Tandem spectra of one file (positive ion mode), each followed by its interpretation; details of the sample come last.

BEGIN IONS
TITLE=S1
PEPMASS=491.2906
185.088 18
187.124 14 C12H15N2+
200.130 13
211.136 13
229.122 22 C15H17O2+
229.152 100 C11H21N2O3+
232.182 13 C14H22N3+
246.930 13
250.174 14 C10H24N3O4+
262.128 14 C11H20NO6+
END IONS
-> Ion C25H39N4O6+, likely [M+H]+ of C25H38N4O6; structure open. A better scan would help confirm this. (p = 0.92). Retention 2.7 min.
Ranked candidates for C25H38N4O6 [M+H]+: tyrosyl-l-valyl-l-prolyl-l-leucine, CC(C)CC(NC(=O)C1CCCN1C(=O)C(NC(=O)C(N)Cc1ccc(O)cc1)C(C)C)C(=O)O (25%) | CCC(C)C(NC(=O)C1CCCN1C(=O)C(NC(=O)C(N)Cc1ccc(O)cc1)C(C)C)C(=O)O (in silico) (6%) | something else (69%)

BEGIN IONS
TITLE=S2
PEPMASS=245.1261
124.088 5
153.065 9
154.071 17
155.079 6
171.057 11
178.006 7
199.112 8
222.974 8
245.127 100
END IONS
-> The ion is C14H17N2O2+. A better scan would help confirm this. Retention 2.7 min.

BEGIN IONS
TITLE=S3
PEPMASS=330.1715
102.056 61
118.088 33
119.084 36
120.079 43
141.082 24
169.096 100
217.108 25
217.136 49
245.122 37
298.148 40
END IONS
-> Mass differences fit CH4O to 298.148. Low-mass fragments fit 118.088 C5H12NO2+, 102.056 C4H8NO2+. Retention 3.0 min.

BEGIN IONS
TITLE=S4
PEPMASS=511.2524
201.135 16 C8H17N4O2+
227.121 47 C7H19N2O6+
228.086 17 C10H14NO5+
228.115 28
229.155 33
255.033 19 C8H7N4O6+
255.113 100 C15H15N2O2+
256.115 23
283.108 85 C16H15N2O3+
380.162 37
END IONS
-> Best ion formula, uncertain: C27H35N4O6+. (p = 0.64). Retention 3.9 min.

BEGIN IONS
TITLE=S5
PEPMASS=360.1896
116.068 8
166.085 3
217.131 41 C13H17N2O+
218.136 10
245.127 81 C14H17N2O2+
246.126 12
263.110 3
263.138 25 C14H19N2O3+
264.139 6
360.191 100 C19H26N3O4+ precursor
END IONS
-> [M+H]+ of C19H25N3O4; probably Pro-Phe-Pro, O=C(NC(Cc1ccccc1)C(=O)N1CCCC1C(=O)O)C1CCCN1 or a near isomer. Likely class: Polypeptides. (p = 0.70). Retention 2.4 min.
Ranked candidates for C19H25N3O4 [M+H]+: Pro-Phe-Pro, O=C(NC(Cc1ccccc1)C(=O)N1CCCC1C(=O)O)C1CCCN1 (70%) | Phe-Pro-Pro, NC(Cc1ccccc1)C(=O)N1CCCC1C(=O)N1CCCC1C(=O)O (8%) | something else (22%)

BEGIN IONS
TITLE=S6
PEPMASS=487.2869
132.076 11 C4H10N3O2+
167.119 15 C9H15N2O+
215.134 50
217.189 13 C11H25N2O2+
229.124 26 C15H17O2+
245.166 24 C15H21N2O+
374.211 20 C25H28NO2+
443.806 12
469.293 14
487.291 100 C26H39N4O5+ precursor
END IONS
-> Ion C26H39N4O5+, likely [M+H]+ of C26H38N4O5; structure open. A better scan would help confirm this. (p = 0.72). Retention 3.8 min.

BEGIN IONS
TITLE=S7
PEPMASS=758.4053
199.109 18
217.132 30 C13H17N2O+
227.099 29 C5H15N4O6+
228.102 14
229.121 38
245.124 15 C9H17N4O4+
326.170 20
344.180 100
588.306 35
758.414 62 C37H56N7O10+ precursor
END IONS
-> Ion C37H56N7O10+, likely [M+H]+ of C37H55N7O10; structure open. A better scan would help confirm this. (p = 0.81). Retention 3.2 min.
Ranked candidates for C37H55N7O10 [M+H]+: CC(NC(=O)C(N)C(C)C)C(=O)N1CCCC1C(=O)NC(Cc1ccccc1)C(=O)N1CCCC1C(=O)NC(CCC(=O)O)C(=O)NC(C(=O)O)C(C)C (in silico) (18%) | something else (82%)

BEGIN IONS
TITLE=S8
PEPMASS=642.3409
198.121 54
223.065 21
226.121 38 C15H16NO+
227.122 26
377.168 23
431.167 36 C18H27N2O10+
472.238 22
482.253 31
569.774 26
642.336 100 C28H48N7O10+ precursor
END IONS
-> Ion C28H48N7O10+, likely [M+H]+ of C28H47N7O10; structure open. A better scan would help confirm this. (p = 0.77). Retention 2.6 min.

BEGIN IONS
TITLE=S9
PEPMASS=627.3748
171.118 16 C13H15+
183.148 18 C10H19N2O+
197.129 16 C10H17N2O2+
198.141 18
199.105 27
227.102 23
244.125 100 C5H18N5O6+
284.118 15
312.201 22
359.206 18
END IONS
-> Ion C29H51N6O9+, likely [M+H]+ of C29H50N6O9; structure open. A better scan would help confirm this. (p = 0.71). Retention 2.4 min.
Ranked candidates for C29H50N6O9 [M+H]+: CCC(C)C(NC(=O)C1CCCN1C(=O)C(N)C(C)C)C(=O)NC(C(=O)N1CCCC1C(=O)NC(C(=O)O)C(C)O)C(C)O (12%) | something else (88%)

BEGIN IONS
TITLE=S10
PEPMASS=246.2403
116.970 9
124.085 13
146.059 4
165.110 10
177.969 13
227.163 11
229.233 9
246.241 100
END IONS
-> Best ion formula, uncertain: C14H32NO2+. A better scan would help confirm this. Retention 4.0 min.

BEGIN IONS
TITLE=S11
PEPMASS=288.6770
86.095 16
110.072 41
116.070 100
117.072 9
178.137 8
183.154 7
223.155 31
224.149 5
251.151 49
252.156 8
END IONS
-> Low-mass fragments fit 86.095 C5H12N+. Often a marker: 86.095 (leucine or isoleucine immonium); isomers are possible. Retention 2.8 min.

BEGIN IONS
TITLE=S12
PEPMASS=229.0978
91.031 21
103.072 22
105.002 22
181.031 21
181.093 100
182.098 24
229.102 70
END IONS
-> The ion is C10H17N2O2S+. A better scan would help confirm this. Retention 2.3 min.

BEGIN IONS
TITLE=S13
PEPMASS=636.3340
205.104 30
211.148 39 C16H19+
233.126 74
233.165 76 C14H21N2O+
234.131 31
261.124 43
262.129 42
279.133 40 C14H19N2O4+
376.180 100
377.188 45
END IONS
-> Ion C34H46N5O7+, likely [M+H]+ of C34H45N5O7; structure open. A better scan would help confirm this. (p = 0.90). Retention 3.2 min.

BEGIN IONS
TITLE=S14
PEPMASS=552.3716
133.967 5
183.140 6
211.143 48 C11H19N2O2+
229.104 6
229.155 59 C11H21N2O3+
246.913 6
324.216 13 C18H30NO4+
349.983 5
508.971 6
552.375 100 C28H50N5O6+ precursor
END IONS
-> Ion C28H50N5O6+, likely [M+H]+ of C28H49N5O6; structure open. A better scan would help confirm this. (p = 0.88). Retention 3.5 min.
Ranked candidates for C28H49N5O6 [M+H]+: CCC(C)C(N)C(=O)N1CCCC1C(=O)NC(C(=O)N1CCCC1C(=O)NC(C(=O)O)C(C)CC)C(C)CC (in silico) (13%) | CC(C)CC(N)C(=O)N1CCCC1C(=O)NC(CC(C)C)C(=O)N1CCCC1C(=O)NC(CC(C)C)C(=O)O (4%) | something else (83%)

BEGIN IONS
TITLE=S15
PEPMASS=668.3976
235.124 24 C16H15N2+
274.103 23
277.818 22
284.140 22
308.194 41
396.241 27 C15H34N5O7+
402.086 20
458.263 25
555.309 25 C25H43N6O8+
668.402 100 C31H54N7O9+ precursor
END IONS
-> Best ion formula, uncertain: C31H54N7O9+. A better scan would help confirm this. (p = 0.69). Retention 2.7 min.
Ranked candidates for C31H53N7O9 [M+H]+: CCC(C)C(N)C(=O)N1CCCC1C(=O)N1CCCC1C(=O)NC(CC(C)C)C(=O)NC(C(=O)NC(CCC(N)=O)C(=O)O)C(C)O (24%) | something else (76%)

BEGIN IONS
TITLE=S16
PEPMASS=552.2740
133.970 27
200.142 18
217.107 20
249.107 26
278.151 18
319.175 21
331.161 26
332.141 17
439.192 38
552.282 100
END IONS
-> Ion C27H39N5NaO6+, likely [M+Na]+ of C27H39N5O6; structure open. A better scan would help confirm this. (p = 0.74). Retention 3.2 min.
Ranked candidates for C27H39N5O6 [M+Na]+: CCC(C)C(NC(=O)C1CCCN1C(=O)C(Cc1ccccc1)NC(=O)C1CCCN1C(=O)CN)C(=O)O (35%) | CC(C)CC(NC(=O)C1CCCN1C(=O)C(Cc1ccccc1)NC(=O)C1CCCN1C(=O)CN)C(=O)O (8%) | something else (57%)

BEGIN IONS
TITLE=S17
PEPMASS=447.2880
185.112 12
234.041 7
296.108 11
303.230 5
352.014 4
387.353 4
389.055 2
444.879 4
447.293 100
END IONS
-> Best ion formula, uncertain: C21H44NaO8+. This ion alone may not settle the call. Retention 4.1 min.

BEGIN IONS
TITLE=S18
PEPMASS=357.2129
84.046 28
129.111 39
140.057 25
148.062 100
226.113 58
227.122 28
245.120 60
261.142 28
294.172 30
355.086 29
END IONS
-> The ion is C16H29N4O5+. A better scan would help confirm this. Retention 2.3 min.

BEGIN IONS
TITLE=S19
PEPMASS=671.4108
230.124 6 C8H16N5O3+
263.137 5 C14H19N2O3+
279.171 14
280.142 5
376.223 17
377.237 7 C16H33N4O6+
473.277 100 C25H37N4O5+
474.285 20
475.274 6 C26H39N2O6+
671.414 50 C35H55N6O7+ precursor
END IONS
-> [M+H]+ of C35H54N6O7; a weak lead is CC(C)CC(NC(=O)C(Cc1ccccc1)NC(=O)C1CCCN1C(=O)C1CCCN1C(=O)C(NC(=O)C(N)C(C)C)C(C)C)C(=O)O or something close to it. A better scan would help confirm this. (p = 0.53). Retention 3.6 min.
Ranked candidates for C35H54N6O7 [M+H]+: CC(C)CC(NC(=O)C(Cc1ccccc1)NC(=O)C1CCCN1C(=O)C1CCCN1C(=O)C(NC(=O)C(N)C(C)C)C(C)C)C(=O)O (53%) | CCC(C)C(NC(=O)C(Cc1ccccc1)NC(=O)C1CCCN1C(=O)C1CCCN1C(=O)C(NC(=O)C(N)C(C)C)C(C)C)C(=O)O (in silico) (4%) | something else (43%)

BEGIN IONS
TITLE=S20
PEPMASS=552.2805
171.001 17 C3H4N2NaO5+
278.153 17
296.140 28
331.157 29
366.239 17
397.151 22
413.901 23
439.194 38
509.491 21
552.282 100 C27H39N5NaO6+ precursor
END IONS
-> Ion C27H39N5NaO6+, likely [M+Na]+ of C27H39N5O6; structure open. A better scan would help confirm this. (p = 0.79). Retention 3.2 min.
Ranked candidates for C27H39N5O6 [M+Na]+: CCC(C)C(NC(=O)C1CCCN1C(=O)C(Cc1ccccc1)NC(=O)C1CCCN1C(=O)CN)C(=O)O (35%) | CC(C)CC(NC(=O)C1CCCN1C(=O)C(Cc1ccccc1)NC(=O)C1CCCN1C(=O)CN)C(=O)O (8%) | something else (57%)

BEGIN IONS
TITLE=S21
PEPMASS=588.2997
199.111 24 C14H15O+
217.134 12 C13H17N2O+
227.109 28
229.093 10
229.111 16 C5H17N4O6+
245.117 16 C15H17O3+
344.184 47
345.184 20
346.180 9 C23H24NO2+
588.303 100 C29H42N5O8+ precursor
END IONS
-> Ion C29H42N5O8+, likely [M+H]+ of C29H41N5O8; structure open. A better scan would help confirm this. (p = 0.88). Retention 3.0 min.

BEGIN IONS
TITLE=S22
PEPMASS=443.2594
116.073 10
215.057 8
233.121 100 C6H18N4NaO4+
235.091 22 C11H16NaO4+
284.124 8 C15H19NNaO3+
285.102 10
339.151 9
345.254 15 C21H33N2O2+
360.225 11
360.759 9
END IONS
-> The ion is C22H36N4NaO4+. A better scan would help confirm this. (p = 0.93). Retention 2.6 min.

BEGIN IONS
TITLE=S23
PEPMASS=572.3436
169.132 13
197.127 18 C10H17N2O2+
217.132 6 C13H17N2O+
245.129 4
279.171 4
376.223 14
377.229 3
473.277 25 C25H37N4O5+
474.277 10
572.344 100 C30H46N5O6+ precursor
END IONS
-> [M+H]+ of C30H45N5O6; a weak lead is CC(C)CC(NC(=O)C(Cc1ccccc1)NC(=O)C1CCCN1C(=O)C1CCCN1C(=O)C(N)C(C)C)C(=O)O or something close to it. Likely class: Polypeptides. (p = 0.52). Retention 3.4 min.
Ranked candidates for C30H45N5O6 [M+H]+: CC(C)CC(NC(=O)C(Cc1ccccc1)NC(=O)C1CCCN1C(=O)C1CCCN1C(=O)C(N)C(C)C)C(=O)O (30%) | CCC(C)C(NC(=O)C(Cc1ccccc1)NC(=O)C1CCCN1C(=O)C1CCCN1C(=O)C(N)C(C)C)C(=O)O (in silico) (3%) | something else (67%)

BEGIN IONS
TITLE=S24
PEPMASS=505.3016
120.080 9 C8H10N+
132.103 10 C6H14NO2+
171.095 17
229.155 100 C11H21N2O3+
230.160 10
235.129 13 C9H19N2O5+
255.097 9 C11H15N2O5+
277.142 9
339.098 9
449.229 10
END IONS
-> [M+H]+ of C26H40N4O6; a weak lead is CCC(C)C(NC(=O)C1CCCN1C(=O)C(NC(=O)C(N)Cc1ccc(O)cc1)C(C)CC)C(=O)O or something close to it. A better scan would help confirm this. (p = 0.52). Retention 3.0 min.
Ranked candidates for C26H40N4O6 [M+H]+: CCC(C)C(NC(=O)C1CCCN1C(=O)C(NC(=O)C(N)Cc1ccc(O)cc1)C(C)CC)C(=O)O (34%) | CCC(C)C(NC(=O)C1CCCN1C(=O)C(CC(C)C)NC(=O)C(N)Cc1ccc(O)cc1)C(=O)O (in silico) (3%) | something else (63%)

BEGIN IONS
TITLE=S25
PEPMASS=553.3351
183.151 61
212.104 29
229.151 66
248.909 14
308.160 11 C15H22N3O4+
368.103 11
390.990 11
422.230 12
467.258 12 C21H35N6O6+
553.333 100 C26H45N6O7+ precursor
END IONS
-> Ion C26H45N6O7+, likely [M+H]+ of C26H44N6O7; structure open. A better scan would help confirm this. (p = 0.83). Retention 2.7 min.

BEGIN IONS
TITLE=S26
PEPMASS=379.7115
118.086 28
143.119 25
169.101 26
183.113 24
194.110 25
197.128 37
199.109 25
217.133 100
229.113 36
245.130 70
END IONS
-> Low-mass fragments fit 143.119 C7H15N2O+, 118.086 C5H12NO2+. Retention 3.2 min.

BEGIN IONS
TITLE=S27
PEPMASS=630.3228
126.046 7
240.137 7 C16H18NO+
244.131 100
245.130 15
391.192 7
411.249 8
415.204 7
627.374 19
628.353 7
630.325 92 C30H44N7O8+ precursor
END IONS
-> Ion C30H44N7O8+, likely [M+H]+ of C30H43N7O8; structure open. A better scan would help confirm this. (p = 0.86). Retention 2.4 min.
Ranked candidates for C30H43N7O8 [M+H]+: NCCCCC(NC(=O)C1CCC(=O)N1)C(=O)NC(Cc1ccccc1)C(=O)N1CCCC1C(=O)NC(CCC(N)=O)C(=O)O (in silico) (17%) | something else (83%)

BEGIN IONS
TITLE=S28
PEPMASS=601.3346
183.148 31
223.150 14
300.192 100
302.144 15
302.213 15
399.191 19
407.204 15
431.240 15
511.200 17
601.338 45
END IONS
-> No confident match or formula. Retention 3.1 min.

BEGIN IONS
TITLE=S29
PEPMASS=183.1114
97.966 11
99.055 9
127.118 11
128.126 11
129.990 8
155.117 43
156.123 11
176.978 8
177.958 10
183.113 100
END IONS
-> The ion is C9H15N2O2+. A better scan would help confirm this. Retention 2.4 min.

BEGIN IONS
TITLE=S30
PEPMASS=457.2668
122.058 37
226.113 47
231.173 50 C16H23O+
243.137 31 C16H19O2+
253.092 37 C10H13N4O4+
294.132 31 C15H20NO5+
340.183 31 C16H26N3O5+
358.208 51
455.270 100
457.267 40 C21H37N4O7+ precursor
END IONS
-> Best ion formula, uncertain: C21H37N4O7+. The call may need more than this one scan. (p = 0.54). Retention 2.6 min.

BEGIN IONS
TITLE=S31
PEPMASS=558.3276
148.001 11
171.149 14 C9H19N2O+
213.102 11 C13H13N2O+
248.111 13
263.140 50
337.204 14
340.160 13 C14H22N5O5+
360.192 100 C19H26N3O4+
361.194 40
537.225 13
END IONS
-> [M+H]+ of C29H43N5O6; probably CC(C)C(N)C(=O)NC(C(=O)N1CCCC1C(=O)N1CCCC1C(=O)NC(Cc1ccccc1)C(=O)O)C(C)C or a near isomer. A better scan would help confirm this. (p = 0.74). Retention 3.1 min.
Ranked candidates for C29H43N5O6 [M+H]+: CC(C)C(N)C(=O)NC(C(=O)N1CCCC1C(=O)N1CCCC1C(=O)NC(Cc1ccccc1)C(=O)O)C(C)C (74%) | something else (26%)

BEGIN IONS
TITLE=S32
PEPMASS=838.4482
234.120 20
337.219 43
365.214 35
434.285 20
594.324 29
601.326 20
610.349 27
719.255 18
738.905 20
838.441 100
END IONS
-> Ion C41H60N9O10+, likely [M+H]+ of C41H59N9O10; structure open. A better scan would help confirm this. (p = 0.76). Retention 3.0 min.
Ranked candidates for C41H59N9O10 [M+H]+: CCC(C)C(NC(=O)C1CCCN1C(=O)CNC(=O)C1CCCN1C(=O)C(Cc1ccccc1)NC(=O)C1CCCN1)C(=O)N1CCCC1C(=O)NC(CC(N)=O)C(=O)O (31%) | something else (69%)

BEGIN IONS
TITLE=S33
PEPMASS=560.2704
169.098 8 C8H13N2O2+
170.100 6
217.140 7
245.084 6
245.113 43 C10H17N2O5+
246.119 6
316.161 12
330.095 6
392.179 13
560.273 100 C27H38N5O8+ precursor
END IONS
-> [M+H]+ of C27H37N5O8; probably CC(N)C(=O)N1CCCC1C(=O)NC(Cc1ccccc1)C(=O)N1CCCC1C(=O)NC(CCC(=O)O)C(=O)O or a near isomer. A better scan would help confirm this. (p = 0.73). Retention 2.6 min.
Ranked candidates for C27H37N5O8 [M+H]+: CC(N)C(=O)N1CCCC1C(=O)NC(Cc1ccccc1)C(=O)N1CCCC1C(=O)NC(CCC(=O)O)C(=O)O (73%) | something else (27%)

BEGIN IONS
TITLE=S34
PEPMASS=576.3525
166.060 14 C7H8N3O2+
178.131 31 C10H16N3+
183.150 15 C10H19N2O+
211.143 29 C11H19N2O2+
212.144 13
223.150 30 C6H19N6O3+
251.149 45
252.151 13
461.281 19 C23H37N6O4+
576.350 100 C28H46N7O6+ precursor
END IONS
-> Ion C28H46N7O6+, likely [M+H]+ of C28H45N7O6; structure open. Likely class: Polypeptides. A better scan would help confirm this. (p = 0.89). Retention 2.8 min.
Ranked candidates for C28H45N7O6 [M+H]+: CC(C)CC(NC(=O)C1CCCN1C(=O)C(CC(C)C)NC(=O)C(N)Cc1cnc[nH]1)C(=O)N1CCCC1C(=O)O (30%) | CCC(C)C(NC(=O)C1CCCN1C(=O)C(NC(=O)C(N)Cc1cnc[nH]1)C(C)CC)C(=O)N1CCCC1C(=O)O (in silico) (3%) | CCC(C)C(NC(=O)C(N)Cc1cnc[nH]1)C(=O)N1CCCC1C(=O)NC(CC(C)C)C(=O)N1CCCC1C(=O)O (in silico) (3%) | something else (64%)

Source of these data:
Organism: Staphylococcus aureus
Mass spectrometer: maXis
Sample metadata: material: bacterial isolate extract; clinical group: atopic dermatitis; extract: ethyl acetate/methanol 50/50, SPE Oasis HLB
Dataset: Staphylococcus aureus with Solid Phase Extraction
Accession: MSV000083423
